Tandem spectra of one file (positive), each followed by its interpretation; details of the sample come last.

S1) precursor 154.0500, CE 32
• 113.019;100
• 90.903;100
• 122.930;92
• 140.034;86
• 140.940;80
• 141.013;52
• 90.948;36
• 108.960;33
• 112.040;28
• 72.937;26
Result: Ion formula probably C7H8NO3+. Some main peaks are unassigned, so the spectrum may be mixed. The spectrum may be mixed. RT = 5.8 min

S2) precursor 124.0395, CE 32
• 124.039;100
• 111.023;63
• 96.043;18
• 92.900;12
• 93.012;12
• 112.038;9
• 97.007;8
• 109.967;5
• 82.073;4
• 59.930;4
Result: Ion formula probably C6H6NO2+. This spectrum alone may not be enough to confirm it. The spectrum may be mixed. RT = 5.8 min

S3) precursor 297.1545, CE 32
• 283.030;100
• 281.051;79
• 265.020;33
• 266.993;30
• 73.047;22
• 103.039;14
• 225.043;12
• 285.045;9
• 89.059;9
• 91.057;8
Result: Reads as metal adduct ion. The spectrum may be mixed. RT = 5.9 min

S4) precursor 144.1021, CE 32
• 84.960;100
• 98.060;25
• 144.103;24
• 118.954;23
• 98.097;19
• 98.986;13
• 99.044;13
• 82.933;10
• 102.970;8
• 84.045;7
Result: Ion formula C7H14NO2+; adduct and structure open. The spectrum may be mixed. RT = 5.8 min

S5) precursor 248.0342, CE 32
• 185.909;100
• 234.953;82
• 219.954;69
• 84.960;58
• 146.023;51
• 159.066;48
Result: Reads as inorganic or metal-containing ion. RT = 5.8 min

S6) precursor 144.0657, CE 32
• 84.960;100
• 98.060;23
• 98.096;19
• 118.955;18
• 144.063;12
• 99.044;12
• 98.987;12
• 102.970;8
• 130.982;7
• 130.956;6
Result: Ion formula probably C6H10NO3+. This ion alone may not settle the call. Some main peaks are unassigned, so the spectrum may be mixed. The spectrum may be mixed. RT = 5.8 min

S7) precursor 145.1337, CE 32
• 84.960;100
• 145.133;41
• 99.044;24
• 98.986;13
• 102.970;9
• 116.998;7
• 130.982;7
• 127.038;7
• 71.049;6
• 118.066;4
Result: Ion formula probably C7H17N2O+. Some main peaks are unassigned, so the spectrum may be mixed. The spectrum may be mixed. RT = 5.8 min

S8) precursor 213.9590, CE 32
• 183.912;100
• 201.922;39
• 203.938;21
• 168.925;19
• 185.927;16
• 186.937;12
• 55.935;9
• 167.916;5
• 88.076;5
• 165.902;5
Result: Reads as inorganic or metal-containing ion. RT = 5.8 min

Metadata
Species: Homo sapiens
Acquired on: Thermo Q Exactive HF-X Orbitrap
Run type: standard
Material: NIST SRM 1950 blood plasma
Sample: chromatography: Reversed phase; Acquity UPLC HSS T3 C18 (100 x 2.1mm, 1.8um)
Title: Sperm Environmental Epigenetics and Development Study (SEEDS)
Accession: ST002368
